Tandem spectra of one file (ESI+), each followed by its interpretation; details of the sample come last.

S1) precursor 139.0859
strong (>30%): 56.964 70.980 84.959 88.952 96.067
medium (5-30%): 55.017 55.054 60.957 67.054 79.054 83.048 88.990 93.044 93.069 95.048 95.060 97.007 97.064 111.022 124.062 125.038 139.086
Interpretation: Ion C7H11N2O+, likely [M+H]+ of C7H10N2O; structure open. Much of the strong signal is not assigned to this ion. RT = 435 s

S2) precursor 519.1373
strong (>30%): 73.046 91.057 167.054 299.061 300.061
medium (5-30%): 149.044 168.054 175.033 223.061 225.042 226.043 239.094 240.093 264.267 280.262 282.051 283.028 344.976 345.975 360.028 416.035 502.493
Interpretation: Reads as siloxane background ion. RT = 435 s

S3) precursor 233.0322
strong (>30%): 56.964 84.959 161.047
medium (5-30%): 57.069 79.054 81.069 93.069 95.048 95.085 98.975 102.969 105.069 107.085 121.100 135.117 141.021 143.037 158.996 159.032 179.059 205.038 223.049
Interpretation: Reads as calcium adduct ion (CaC7H13O6+). RT = 436 s

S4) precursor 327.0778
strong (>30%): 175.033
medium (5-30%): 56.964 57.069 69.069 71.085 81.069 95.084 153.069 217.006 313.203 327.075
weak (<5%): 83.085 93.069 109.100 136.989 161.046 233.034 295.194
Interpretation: Best ion formula, uncertain: C25H11O+. May be an in-source fragment. Much of the strong signal is not assigned to this ion. RT = 436 s

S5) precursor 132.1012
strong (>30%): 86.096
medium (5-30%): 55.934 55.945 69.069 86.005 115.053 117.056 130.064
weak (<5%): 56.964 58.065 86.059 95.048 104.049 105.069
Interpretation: Tentatively Isoleucine, CCC(C)C(N)C(=O)O or a related isomer (C6H13NO2, [M+H]+). Class: Carboxylic acids and derivatives. RT = 437 s.
Peak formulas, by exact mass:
58.065 C3H8N+
69.069 C5H9+
86.096 C5H12N+
Candidates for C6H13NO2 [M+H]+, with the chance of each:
Isoleucine, CCC(C)C(N)C(=O)O: 0.53
Leucine, CC(C)CC(N)C(=O)O: 0.05
not listed: 0.42

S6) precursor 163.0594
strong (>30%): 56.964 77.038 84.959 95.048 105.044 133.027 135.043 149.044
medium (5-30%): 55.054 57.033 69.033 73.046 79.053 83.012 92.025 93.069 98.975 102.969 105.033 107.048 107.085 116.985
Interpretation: Best ion formula, uncertain: C6H11O5+. RT = 437 s

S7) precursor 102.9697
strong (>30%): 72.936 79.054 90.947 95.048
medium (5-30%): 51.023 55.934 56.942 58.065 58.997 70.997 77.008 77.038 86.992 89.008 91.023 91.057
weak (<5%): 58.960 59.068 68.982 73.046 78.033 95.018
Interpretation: Not annotated. RT = 437 s

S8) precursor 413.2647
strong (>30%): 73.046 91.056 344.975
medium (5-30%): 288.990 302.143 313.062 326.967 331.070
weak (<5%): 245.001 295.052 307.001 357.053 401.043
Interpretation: Ion formula C24H38NaO4+; adduct and structure open. A better scan would help confirm this. Much of the strong signal is not assigned to this ion. RT = 437 s

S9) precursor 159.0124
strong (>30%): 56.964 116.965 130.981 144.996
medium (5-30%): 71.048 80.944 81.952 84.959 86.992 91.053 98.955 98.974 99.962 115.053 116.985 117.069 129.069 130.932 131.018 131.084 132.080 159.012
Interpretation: Losses from the precursor: CO to 131.018, C2H4 to 130.981, C3H6 to 116.965. RT = 437 s

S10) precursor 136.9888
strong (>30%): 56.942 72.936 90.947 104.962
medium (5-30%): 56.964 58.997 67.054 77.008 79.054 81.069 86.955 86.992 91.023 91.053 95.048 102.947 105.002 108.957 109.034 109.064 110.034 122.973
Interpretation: Reads as iron adduct ion (FeC2H9O3+). RT = 438 s

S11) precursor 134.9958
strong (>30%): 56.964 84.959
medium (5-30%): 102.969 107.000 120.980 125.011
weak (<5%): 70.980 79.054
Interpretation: Reads as calcium adduct ion (CaC2H7O4+). RT = 438 s

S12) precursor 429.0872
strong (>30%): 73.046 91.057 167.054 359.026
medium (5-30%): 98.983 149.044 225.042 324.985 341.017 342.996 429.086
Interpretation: Reads as siloxane background ion. RT = 439 s

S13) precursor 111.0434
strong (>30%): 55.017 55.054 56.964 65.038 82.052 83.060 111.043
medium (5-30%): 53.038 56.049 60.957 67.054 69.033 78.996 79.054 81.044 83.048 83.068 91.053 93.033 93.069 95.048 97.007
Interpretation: Ion C6H7O2+, likely [M+H]+ of C6H6O2; structure open. RT = 439 s

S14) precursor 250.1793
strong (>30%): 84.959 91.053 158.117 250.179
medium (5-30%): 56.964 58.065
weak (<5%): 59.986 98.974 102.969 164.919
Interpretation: Ion C15H24NO2+, likely [M]+ of C15H24NO2; structure open. Class: Benzene and substituted derivatives. RT = 440 s.
Peak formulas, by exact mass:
58.065 C3H8N+
91.053 C7H7+
158.117 C8H16NO2+
250.179 C15H24NO2+ precursor
Candidates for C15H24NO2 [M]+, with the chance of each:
C[N+](C)(CCCCCC(=O)O)Cc1ccccc1 (in silico): 0.23
not listed: 0.77

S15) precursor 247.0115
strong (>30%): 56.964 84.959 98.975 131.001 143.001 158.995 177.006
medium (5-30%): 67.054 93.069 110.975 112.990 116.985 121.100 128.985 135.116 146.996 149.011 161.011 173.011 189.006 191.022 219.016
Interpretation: Reads as calcium adduct ion (CaC7H11O7+). RT = 441 s

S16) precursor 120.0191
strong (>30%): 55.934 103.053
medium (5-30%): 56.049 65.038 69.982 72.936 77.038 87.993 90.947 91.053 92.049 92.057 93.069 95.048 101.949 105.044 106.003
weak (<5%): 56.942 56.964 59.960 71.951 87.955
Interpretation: Losses from the precursor: CH4O to 87.993. By mass alone: 65.038 C5H5+, 56.049 C3H6N+. RT = 441 s

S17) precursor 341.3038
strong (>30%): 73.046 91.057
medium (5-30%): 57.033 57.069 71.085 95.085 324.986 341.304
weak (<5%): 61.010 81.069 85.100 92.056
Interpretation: Ion formula C21H41O3+; adduct and structure open. A better scan would help confirm this. Much of the strong signal is not assigned to this ion. RT = 444 s

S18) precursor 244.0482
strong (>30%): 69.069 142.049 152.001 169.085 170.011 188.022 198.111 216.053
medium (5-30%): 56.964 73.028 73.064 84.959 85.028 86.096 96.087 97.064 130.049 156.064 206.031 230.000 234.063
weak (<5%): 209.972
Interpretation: Losses from the precursor: CO to 216.053. By mass alone: 142.049 C6H8NO3+, 130.049 C5H8NO3+, 97.064 C6H9O+, 86.096 C5H12N+, 85.028 C4H5O2+, 73.064 C4H9O+, 73.028 C3H5O2+, 69.069 C5H9+. RT = 445 s

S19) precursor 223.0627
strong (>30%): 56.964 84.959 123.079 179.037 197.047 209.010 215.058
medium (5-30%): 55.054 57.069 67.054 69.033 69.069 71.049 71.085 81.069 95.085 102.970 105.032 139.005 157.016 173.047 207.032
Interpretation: Reads as calcium adduct ion (CaC10H15O3+). RT = 445 s

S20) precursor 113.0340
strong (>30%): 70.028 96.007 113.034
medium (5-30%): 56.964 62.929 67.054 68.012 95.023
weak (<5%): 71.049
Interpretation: [M+H]+ of C4H4N2O2; probably Uracil, O=c1cc[nH]c(=O)[nH]1 or a near isomer. Class: Diazines. RT = 446 s.
Peak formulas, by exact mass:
68.012 C3H2NO+
70.028 C3H4NO+
95.023 C4H3N2O+
96.007 C4H2NO2+
113.034 C4H5N2O2+ precursor
Candidates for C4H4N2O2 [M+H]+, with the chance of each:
Uracil, O=c1cc[nH]c(=O)[nH]1: 0.30
not listed: 0.70

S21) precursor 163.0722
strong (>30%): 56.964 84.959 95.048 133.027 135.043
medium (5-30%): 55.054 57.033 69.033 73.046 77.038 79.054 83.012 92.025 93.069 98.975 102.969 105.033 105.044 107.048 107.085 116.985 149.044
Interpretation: Ion formula C8H12NaO2+; adduct and structure open. This ion alone may not settle the call. RT = 446 s

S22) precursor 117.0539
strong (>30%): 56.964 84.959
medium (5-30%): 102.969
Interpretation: Best ion formula, uncertain: C5H9O3+. This spectrum alone may not be enough to confirm it. Much of the strong signal is not assigned to this ion. RT = 446 s

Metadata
Source: Homo sapiens
MS platform: Orbitrap Fusion Lumos
Material: plasma (NIST RM 8231 suite)
Extract: cold ethanol protein precipitation
Method: C18 HSS T3, positive mode
Group: suite 1 material A
Dataset: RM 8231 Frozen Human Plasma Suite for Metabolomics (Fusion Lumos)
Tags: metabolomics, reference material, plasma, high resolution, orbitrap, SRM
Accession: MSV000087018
